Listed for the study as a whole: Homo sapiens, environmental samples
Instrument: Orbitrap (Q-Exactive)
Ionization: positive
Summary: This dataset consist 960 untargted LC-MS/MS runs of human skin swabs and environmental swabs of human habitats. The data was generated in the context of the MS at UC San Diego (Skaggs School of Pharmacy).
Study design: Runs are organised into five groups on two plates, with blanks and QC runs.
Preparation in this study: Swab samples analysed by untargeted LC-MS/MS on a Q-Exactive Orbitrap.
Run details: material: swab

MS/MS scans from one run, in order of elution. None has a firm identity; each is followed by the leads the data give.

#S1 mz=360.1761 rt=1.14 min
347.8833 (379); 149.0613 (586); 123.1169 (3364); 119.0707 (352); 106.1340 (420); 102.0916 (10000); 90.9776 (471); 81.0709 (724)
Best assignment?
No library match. Tentative formulas, best first: C15H26N3O7+ (61% of fragment height). Small ions: 123.1169 C9H15+, 102.0916 C5H12NO+.

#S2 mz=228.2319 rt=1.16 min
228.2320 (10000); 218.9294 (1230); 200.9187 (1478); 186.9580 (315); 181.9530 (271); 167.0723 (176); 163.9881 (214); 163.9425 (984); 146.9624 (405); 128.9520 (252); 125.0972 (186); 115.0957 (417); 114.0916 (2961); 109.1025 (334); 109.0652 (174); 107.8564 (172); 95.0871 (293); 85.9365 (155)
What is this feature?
Likely inorganic or metal-containing ion. A better scan would help confirm this. Estimated probability 0.78.

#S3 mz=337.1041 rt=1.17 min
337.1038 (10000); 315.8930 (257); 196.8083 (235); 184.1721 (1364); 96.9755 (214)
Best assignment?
The ion is C18H18NaO5+. This ion alone may not settle the call.

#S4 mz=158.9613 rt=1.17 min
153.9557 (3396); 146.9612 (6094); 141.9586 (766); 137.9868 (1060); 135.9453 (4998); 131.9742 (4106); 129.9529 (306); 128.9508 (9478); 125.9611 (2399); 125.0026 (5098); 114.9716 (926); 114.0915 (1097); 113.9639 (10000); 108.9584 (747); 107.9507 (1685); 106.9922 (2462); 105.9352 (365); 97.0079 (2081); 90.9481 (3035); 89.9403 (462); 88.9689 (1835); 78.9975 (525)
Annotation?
Likely inorganic or metal-containing ion. Estimated probability 0.80.

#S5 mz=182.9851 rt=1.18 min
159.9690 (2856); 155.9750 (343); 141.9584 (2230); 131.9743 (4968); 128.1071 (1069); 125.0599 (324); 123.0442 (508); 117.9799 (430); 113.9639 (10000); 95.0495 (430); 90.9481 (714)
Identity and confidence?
Likely inorganic or metal-containing ion. Estimated probability 0.80.

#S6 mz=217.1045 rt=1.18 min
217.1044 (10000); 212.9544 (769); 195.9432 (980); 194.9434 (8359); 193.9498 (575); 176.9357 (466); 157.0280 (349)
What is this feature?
Likely inorganic or metal-containing ion. Estimated probability 0.80.

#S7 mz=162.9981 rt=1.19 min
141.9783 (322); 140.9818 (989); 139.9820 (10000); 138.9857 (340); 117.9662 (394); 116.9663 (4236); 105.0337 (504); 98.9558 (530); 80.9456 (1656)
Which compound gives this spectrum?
Likely inorganic or metal-containing ion. Estimated probability 0.80.

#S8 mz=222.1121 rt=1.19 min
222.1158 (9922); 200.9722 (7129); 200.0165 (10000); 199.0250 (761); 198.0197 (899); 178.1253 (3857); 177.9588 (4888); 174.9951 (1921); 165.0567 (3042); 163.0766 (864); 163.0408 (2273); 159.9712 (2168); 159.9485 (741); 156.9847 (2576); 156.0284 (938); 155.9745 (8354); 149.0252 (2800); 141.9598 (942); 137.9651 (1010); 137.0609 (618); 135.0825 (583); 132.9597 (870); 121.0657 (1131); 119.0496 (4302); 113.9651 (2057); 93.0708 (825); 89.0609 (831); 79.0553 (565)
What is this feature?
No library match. No formula scored well. Small ions: 121.0657 C8H9O+, 93.0708 C7H9+.

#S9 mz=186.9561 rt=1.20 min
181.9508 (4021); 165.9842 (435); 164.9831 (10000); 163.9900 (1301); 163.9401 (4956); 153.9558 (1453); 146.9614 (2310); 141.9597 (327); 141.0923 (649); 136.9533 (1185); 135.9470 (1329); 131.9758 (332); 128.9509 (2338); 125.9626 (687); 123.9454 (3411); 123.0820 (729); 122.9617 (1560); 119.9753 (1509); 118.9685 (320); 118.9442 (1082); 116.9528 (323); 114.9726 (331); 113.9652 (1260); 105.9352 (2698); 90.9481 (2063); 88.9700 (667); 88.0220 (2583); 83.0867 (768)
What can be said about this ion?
Likely inorganic or metal-containing ion. Estimated probability 0.80.

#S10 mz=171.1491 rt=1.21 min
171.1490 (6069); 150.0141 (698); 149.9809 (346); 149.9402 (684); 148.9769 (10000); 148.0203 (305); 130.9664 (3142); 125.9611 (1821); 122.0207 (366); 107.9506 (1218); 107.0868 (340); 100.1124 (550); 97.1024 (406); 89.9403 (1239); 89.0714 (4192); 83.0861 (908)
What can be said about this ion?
Tentative composition C9H19N2O+. A better scan would help confirm this. Much of the strong signal is not assigned to this ion.

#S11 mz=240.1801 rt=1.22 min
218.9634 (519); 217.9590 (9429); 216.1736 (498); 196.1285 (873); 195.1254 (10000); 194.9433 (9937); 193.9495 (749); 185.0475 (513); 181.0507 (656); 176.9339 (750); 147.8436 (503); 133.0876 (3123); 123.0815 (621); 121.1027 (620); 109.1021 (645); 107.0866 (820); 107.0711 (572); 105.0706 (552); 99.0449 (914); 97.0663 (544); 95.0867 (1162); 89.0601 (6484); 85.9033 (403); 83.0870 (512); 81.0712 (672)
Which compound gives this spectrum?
Likely formula C10H22O5 ([M+NH4]+, ion C10H26NO5+). Much of the strong signal is not assigned to this ion.

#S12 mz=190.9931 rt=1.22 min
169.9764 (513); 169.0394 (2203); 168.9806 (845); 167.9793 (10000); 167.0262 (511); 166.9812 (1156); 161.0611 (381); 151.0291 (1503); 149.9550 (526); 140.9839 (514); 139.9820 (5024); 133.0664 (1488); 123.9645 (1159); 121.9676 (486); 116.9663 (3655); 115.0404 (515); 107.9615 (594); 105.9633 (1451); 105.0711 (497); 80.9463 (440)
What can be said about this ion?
Likely inorganic or metal-containing ion. Estimated probability 0.80.

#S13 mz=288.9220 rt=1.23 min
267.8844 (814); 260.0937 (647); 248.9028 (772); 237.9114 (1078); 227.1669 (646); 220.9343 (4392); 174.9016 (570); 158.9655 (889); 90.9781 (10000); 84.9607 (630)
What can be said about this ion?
Likely inorganic or metal-containing ion. Estimated probability 0.80.

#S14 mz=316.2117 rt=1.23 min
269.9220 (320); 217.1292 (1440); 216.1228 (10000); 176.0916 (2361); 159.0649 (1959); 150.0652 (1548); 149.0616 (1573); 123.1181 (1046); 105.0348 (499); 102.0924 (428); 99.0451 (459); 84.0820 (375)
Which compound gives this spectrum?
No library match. Tentative formulas, best first: C16H30NO5+ (40% of fragment height).

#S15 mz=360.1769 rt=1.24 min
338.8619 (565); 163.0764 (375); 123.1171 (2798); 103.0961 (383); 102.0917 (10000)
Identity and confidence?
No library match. Tentative formulas, best first: C15H26N3O7+ (75% of fragment height). Small ions: 123.1171 C9H15+, 102.0917 C5H12NO+.
